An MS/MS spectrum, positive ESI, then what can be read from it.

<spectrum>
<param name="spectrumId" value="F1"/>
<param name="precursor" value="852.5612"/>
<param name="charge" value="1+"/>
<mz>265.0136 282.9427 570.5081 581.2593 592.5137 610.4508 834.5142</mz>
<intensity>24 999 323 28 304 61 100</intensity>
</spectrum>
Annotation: Ion formula probably C43H83NO13P+. A better scan would help confirm this. Retention 957 s.

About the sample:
Sample origin: Homo sapiens
Instrument: LTQ Orbitrap Velos
Preparation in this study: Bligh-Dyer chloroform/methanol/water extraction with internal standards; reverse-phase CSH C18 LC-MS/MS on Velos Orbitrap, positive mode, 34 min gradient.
Time: 24 h
Material: cells
Strain: HEK293T-ACE2
Treatment: SARS-CoV-2 infection (USA-WA1/2020)
Project: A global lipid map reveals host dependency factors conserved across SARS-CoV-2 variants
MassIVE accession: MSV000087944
